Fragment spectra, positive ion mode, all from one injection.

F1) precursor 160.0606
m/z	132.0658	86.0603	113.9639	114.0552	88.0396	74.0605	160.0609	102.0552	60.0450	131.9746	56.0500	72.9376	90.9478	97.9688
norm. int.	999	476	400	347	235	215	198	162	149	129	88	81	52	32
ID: Best ion formula, uncertain: C6H10NO4+. May be an in-source fragment. Elutes at 0.9 min.
Annotated peaks: 56.0500: C3H6N+ | 60.0450: C2H6NO+ | 74.0605: C3H8NO+ (loss of C3H2O3) | 86.0603: C4H8NO+ (loss of C2H2O3) | 88.0396: C3H6NO2+ (loss of C3H4O2) | 102.0552: C4H8NO2+ (loss of C2H2O2) | 114.0552: C5H8NO2+ (loss of CH2O2) | 132.0658: C5H10NO3+ (loss of CO) | 160.0609: C6H10NO4+ (precursor)

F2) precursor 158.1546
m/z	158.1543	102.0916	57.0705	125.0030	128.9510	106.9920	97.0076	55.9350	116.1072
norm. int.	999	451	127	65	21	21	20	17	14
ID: The ion is C9H20NO+. A better scan would help confirm this. Elutes at 3.2 min.
Annotated peaks: 57.0705: C4H9+ | 102.0916: C5H12NO+ (loss of C4H8) | 158.1543: C9H20NO+ (precursor)

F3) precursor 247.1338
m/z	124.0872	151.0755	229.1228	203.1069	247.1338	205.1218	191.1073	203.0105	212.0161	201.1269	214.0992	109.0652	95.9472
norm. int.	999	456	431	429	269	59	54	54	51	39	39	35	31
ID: The ion is C15H19O3+. Elutes at 2.9 min.
Annotated peaks: 151.0755: C9H11O2+ (loss of C6H8O) | 191.1073: C12H15O2+ (loss of C3H4O) | 203.1069: C13H15O2+ (loss of C2H4O) | 205.1218: C13H17O2+ (loss of C2H2O) | 229.1228: C15H17O2+ (loss of H2O) | 247.1338: C15H19O3+ (precursor)
Ranked candidates for C15H20O4 [M+H-H2O]+: Gamma-CEHC, Cc1c(O)cc2c(c1C)OC(C)(CCC(=O)O)CC2 0.39 | Cc1cc(O)c(C)c2c1OC(C)(CCC(=O)O)CC2 0.11 | Cc1c(C)c2c(c(C)c1O)CCC(C)(CC(=O)O)O2 0.03 | not listed 0.47

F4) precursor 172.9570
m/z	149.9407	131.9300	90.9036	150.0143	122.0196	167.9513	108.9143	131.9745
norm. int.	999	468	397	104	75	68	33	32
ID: Reads as inorganic or metal-containing ion. Elutes at 2.9 min.

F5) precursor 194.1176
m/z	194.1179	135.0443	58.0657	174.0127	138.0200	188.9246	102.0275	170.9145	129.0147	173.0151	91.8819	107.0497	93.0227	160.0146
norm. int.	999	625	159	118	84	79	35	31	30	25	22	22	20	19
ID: Ion C11H16NO2+, likely [M]+ of C11H16NO2; structure open. Elutes at 0.7 min.
Annotated peaks: 58.0657: C3H8N+ | 135.0443: C8H7O2+ (loss of C3H9N) | 194.1179: C11H16NO2+ (precursor)
Ranked candidates for C11H16NO2 [M]+: (4-carboxyphenyl)methyl-trimethylazanium, C[N+](C)(C)Cc1ccc(C(=O)O)cc1 0.48 | (3-carboxyphenyl)methyl-trimethylazanium, C[N+](C)(C)Cc1cccc(C(=O)O)c1 0.03 | not listed 0.49

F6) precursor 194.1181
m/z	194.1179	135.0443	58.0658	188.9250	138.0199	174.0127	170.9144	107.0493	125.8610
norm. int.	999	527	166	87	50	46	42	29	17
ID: Ion C11H16NO2+, likely [M]+ of C11H16NO2; structure open. Elutes at 1.5 min.
Annotated peaks: 58.0658: C3H8N+ | 107.0493: C7H7O+ (loss of C4H9NO) | 135.0443: C8H7O2+ (loss of C3H9N) | 194.1179: C11H16NO2+ (precursor)
Ranked candidates for C11H16NO2 [M]+: (4-carboxyphenyl)methyl-trimethylazanium, C[N+](C)(C)Cc1ccc(C(=O)O)cc1 0.48 | (3-carboxyphenyl)methyl-trimethylazanium, C[N+](C)(C)Cc1cccc(C(=O)O)c1 0.03 | not listed 0.49

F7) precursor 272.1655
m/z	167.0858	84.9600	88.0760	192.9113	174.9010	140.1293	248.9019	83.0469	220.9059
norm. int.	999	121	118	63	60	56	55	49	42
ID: Likely Diphenhydramine-N-oxide, C[N+](C)([O-])CCOC(c1ccccc1)c1ccccc1 (C17H21NO2, [M+H]+). Likely class: Benzene and substituted derivatives. Elutes at 2.6 min.
Annotated peaks: 88.0760: C4H10NO+ from *CC[N+](C)(C)[O-] | 167.0858: C13H11+ from *C(c1ccccc1)c1ccccc1
Ranked candidates for C17H21NO2 [M+H]+: Diphenhydramine-N-oxide, C[N+](C)([O-])CCOC(c1ccccc1)c1ccccc1 0.71 | not listed 0.29

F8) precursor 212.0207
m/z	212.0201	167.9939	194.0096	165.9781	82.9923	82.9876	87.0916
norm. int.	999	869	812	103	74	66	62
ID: Likely 2-(1,3-benzothiazol-2-ylsulfanyl)ethanol, OCCSc1nc2ccccc2s1 (C9H9NOS2, [M+H]+). Likely class: Benzothiazoles. Elutes at 2.7 min.
Annotated peaks: 165.9781: C7H4NS2+ (loss of C2H6O) | 167.9939: C7H6NS2+ (loss of C2H4O) | 194.0096: C9H8NS2+ (loss of H2O) | 212.0201: C9H10NOS2+ (precursor)
Ranked candidates for C9H9NOS2 [M+H]+: 2-(1,3-benzothiazol-2-ylsulfanyl)ethanol, OCCSc1nc2ccccc2s1 0.79 | not listed 0.21

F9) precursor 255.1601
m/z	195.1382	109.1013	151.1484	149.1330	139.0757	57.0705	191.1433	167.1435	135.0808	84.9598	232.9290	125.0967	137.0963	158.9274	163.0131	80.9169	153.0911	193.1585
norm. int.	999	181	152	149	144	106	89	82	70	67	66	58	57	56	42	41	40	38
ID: Ion C14H23O4+, likely [M+H]+ of C14H22O4; structure open. Elutes at 3.4 min.
Annotated peaks: 57.0705: C4H9+ | 109.1013: C8H13+ | 125.0967: C8H13O+ | 135.0808: C9H11O+ | 137.0963: C9H13O+ | 139.0757: C8H11O2+ | 149.1330: C11H17+ | 151.1484: C11H19+ | 153.0911: C9H13O2+ | 167.1435: C11H19O+ (loss of C3H4O3) | 191.1433: C13H19O+ (loss of CH2O2 + H2O) | 195.1382: C12H19O2+ (loss of C2H4O2)

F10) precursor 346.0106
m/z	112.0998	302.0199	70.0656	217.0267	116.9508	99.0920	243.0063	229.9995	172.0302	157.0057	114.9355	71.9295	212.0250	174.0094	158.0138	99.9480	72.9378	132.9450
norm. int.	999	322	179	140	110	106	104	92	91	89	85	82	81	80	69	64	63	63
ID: Losses from the precursor: CO2 to 302.0199. By mass alone: 99.0920 C5H11N2+, 70.0656 C4H8N+. Elutes at 3.2 min.

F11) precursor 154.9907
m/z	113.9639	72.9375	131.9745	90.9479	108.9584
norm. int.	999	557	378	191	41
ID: Reads as inorganic or metal-containing ion. Elutes at 1.8 min.

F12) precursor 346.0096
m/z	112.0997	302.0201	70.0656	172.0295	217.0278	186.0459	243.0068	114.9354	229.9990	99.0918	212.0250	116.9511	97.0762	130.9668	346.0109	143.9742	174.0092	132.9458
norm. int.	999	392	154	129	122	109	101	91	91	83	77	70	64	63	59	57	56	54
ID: Losses from the precursor: CO2 to 302.0201. By mass alone: 99.0918 C5H11N2+, 97.0762 C5H9N2+, 70.0656 C4H8N+. Elutes at 0.6 min.

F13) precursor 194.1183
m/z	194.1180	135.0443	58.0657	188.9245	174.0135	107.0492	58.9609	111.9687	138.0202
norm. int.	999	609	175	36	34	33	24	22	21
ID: [M]+ of C11H16NO2; best candidate, uncertain: (4-carboxyphenyl)methyl-trimethylazanium, C[N+](C)(C)Cc1ccc(C(=O)O)cc1. Elutes at 2.8 min.
Annotated peaks: 58.0657: C3H8N+ | 107.0492: C7H7O+ (loss of C4H9NO) | 135.0443: C8H7O2+ (loss of C3H9N) | 194.1180: C11H16NO2+ (precursor)
Ranked candidates for C11H16NO2 [M]+: (4-carboxyphenyl)methyl-trimethylazanium, C[N+](C)(C)Cc1ccc(C(=O)O)cc1 0.57 | (3-carboxyphenyl)methyl-trimethylazanium, C[N+](C)(C)Cc1cccc(C(=O)O)c1 0.06 | not listed 0.37

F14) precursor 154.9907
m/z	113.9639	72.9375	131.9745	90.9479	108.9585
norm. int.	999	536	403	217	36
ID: Reads as inorganic or metal-containing ion. Elutes at 2.6 min.

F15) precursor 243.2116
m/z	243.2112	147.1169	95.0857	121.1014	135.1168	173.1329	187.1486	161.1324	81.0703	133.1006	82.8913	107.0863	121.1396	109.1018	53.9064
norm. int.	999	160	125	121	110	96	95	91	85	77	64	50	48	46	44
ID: Best ion formula, uncertain: C18H27+. A better scan would help confirm this. Elutes at 3.7 min.
Annotated peaks: 81.0703: C6H9+ | 95.0857: C7H11+ | 107.0863: C8H11+ | 109.1018: C8H13+ | 121.1014: C9H13+ | 133.1006: C10H13+ | 135.1168: C10H15+ | 147.1169: C11H15+ (loss of C7H12) | 161.1324: C12H17+ (loss of C6H10) | 173.1329: C13H17+ (loss of C5H10) | 187.1486: C14H19+ (loss of C4H8) | 243.2112: C18H27+ (precursor)
Ranked candidates: CC12CC=C3C4=C(CCCC4)CCC3C1CCC2 as [M+H]+ 0.13 | CC12CCC3C4CCCC=C4CCC3C1CCC2O as [M+H-H2O]+ 0.04 | 5-methyltetracyclo[7.5.3.01,10.04,9]heptadeca-2,7-diene, CC1CC=CC23CCCC4(C=CC12)CCCCC43 as [M+H]+ 0.03 | not listed 0.80

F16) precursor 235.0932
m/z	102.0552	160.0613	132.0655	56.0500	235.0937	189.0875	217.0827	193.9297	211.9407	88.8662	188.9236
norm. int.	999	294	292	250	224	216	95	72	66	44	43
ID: Likely Ethylenediaminetriacetic acid, O=C(O)CNCCN(CC(=O)O)CC(=O)O (C8H14N2O6, [M+H]+). Likely class: Carboxylic acids and derivatives. Elutes at 1.4 min.
Annotated peaks: 56.0500: C3H6N+ | 102.0552: C4H8NO2+ from *CCNCC(=O)O | 132.0655: C5H10NO3+ | 160.0613: C6H10NO4+ from *CCN(CC(=O)O)CC(=O)O | 189.0875: C7H13N2O4+ (loss of CH2O2) | 217.0827: C8H13N2O5+ (loss of H2O) | 235.0937: C8H15N2O6+ (precursor)
Ranked candidates for C8H14N2O6 [M+H]+: Ethylenediaminetriacetic acid, O=C(O)CNCCN(CC(=O)O)CC(=O)O 0.70 | not listed 0.30

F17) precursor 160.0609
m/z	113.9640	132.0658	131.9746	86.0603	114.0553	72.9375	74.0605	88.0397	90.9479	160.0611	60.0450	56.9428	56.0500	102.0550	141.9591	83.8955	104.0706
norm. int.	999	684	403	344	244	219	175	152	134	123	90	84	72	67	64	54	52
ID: Best ion formula, uncertain: C6H10NO4+. Much of the strong signal is not assigned to this ion. Elutes at 1.3 min.

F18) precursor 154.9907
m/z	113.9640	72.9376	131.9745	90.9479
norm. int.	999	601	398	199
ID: Reads as inorganic or metal-containing ion. Elutes at 3.6 min.

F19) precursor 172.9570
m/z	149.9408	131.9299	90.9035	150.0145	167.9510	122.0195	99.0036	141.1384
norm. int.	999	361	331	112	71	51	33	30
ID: Reads as inorganic or metal-containing ion. Elutes at 2.3 min.

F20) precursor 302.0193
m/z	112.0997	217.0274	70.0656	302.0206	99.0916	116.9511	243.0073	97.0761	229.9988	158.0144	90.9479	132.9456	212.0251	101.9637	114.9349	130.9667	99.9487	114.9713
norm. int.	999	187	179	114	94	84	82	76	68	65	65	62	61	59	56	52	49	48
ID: By mass alone: 99.0916 C5H11N2+, 97.0761 C5H9N2+, 70.0656 C4H8N+. Elutes at 0.5 min.

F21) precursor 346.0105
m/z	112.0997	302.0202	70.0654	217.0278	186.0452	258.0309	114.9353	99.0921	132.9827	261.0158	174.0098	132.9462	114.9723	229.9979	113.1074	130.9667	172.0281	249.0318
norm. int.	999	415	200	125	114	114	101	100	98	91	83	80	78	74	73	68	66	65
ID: Losses from the precursor: CO2 to 302.0202. By mass alone: 113.1074 C6H13N2+, 99.0921 C5H11N2+, 70.0654 C4H8N+. Elutes at 2.7 min.

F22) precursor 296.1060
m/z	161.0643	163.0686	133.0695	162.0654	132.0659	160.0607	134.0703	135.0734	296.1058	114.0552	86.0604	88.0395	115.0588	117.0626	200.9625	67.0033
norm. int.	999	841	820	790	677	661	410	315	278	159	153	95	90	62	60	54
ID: By mass alone: 132.0659 C5H10NO3+, 114.0552 C5H8NO2+, 88.0395 C3H6NO2+, 86.0604 C4H8NO+. Elutes at 0.5 min.

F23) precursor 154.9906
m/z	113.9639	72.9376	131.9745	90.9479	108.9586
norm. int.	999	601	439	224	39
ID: Reads as inorganic or metal-containing ion. Elutes at 3.1 min.

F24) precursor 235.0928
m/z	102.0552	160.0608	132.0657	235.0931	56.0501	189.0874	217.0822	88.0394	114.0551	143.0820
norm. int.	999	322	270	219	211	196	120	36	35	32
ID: Likely Ethylenediaminetriacetic acid, O=C(O)CNCCN(CC(=O)O)CC(=O)O (C8H14N2O6, [M+H]+). Likely class: Carboxylic acids and derivatives. Elutes at 0.9 min.
Annotated peaks: 56.0501: C3H6N+ | 102.0552: C4H8NO2+ from *CCNCC(=O)O | 132.0657: C5H10NO3+ | 160.0608: C6H10NO4+ from *CCN(CC(=O)O)CC(=O)O | 189.0874: C7H13N2O4+ (loss of CH2O2) | 217.0822: C8H13N2O5+ (loss of H2O) | 235.0931: C8H15N2O6+ (precursor)
Ranked candidates for C8H14N2O6 [M+H]+: Ethylenediaminetriacetic acid, O=C(O)CNCCN(CC(=O)O)CC(=O)O 0.71 | not listed 0.29

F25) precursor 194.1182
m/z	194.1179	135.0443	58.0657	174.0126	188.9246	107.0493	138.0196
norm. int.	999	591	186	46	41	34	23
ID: Ion C11H16NO2+, likely [M]+ of C11H16NO2; structure open. Elutes at 2.0 min.
Annotated peaks: 58.0657: C3H8N+ | 107.0493: C7H7O+ (loss of C4H9NO) | 135.0443: C8H7O2+ (loss of C3H9N) | 194.1179: C11H16NO2+ (precursor)
Ranked candidates for C11H16NO2 [M]+: (4-carboxyphenyl)methyl-trimethylazanium, C[N+](C)(C)Cc1ccc(C(=O)O)cc1 0.48 | (3-carboxyphenyl)methyl-trimethylazanium, C[N+](C)(C)Cc1cccc(C(=O)O)c1 0.03 | not listed 0.49

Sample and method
Source: Homo sapiens
Acquired on: Q Exactive
Study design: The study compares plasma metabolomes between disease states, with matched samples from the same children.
Clinical group: Kawasaki disease, acute illness
Method: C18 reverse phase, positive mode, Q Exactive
Material: blood plasma
Extract: methanol-water 4:1
Dataset: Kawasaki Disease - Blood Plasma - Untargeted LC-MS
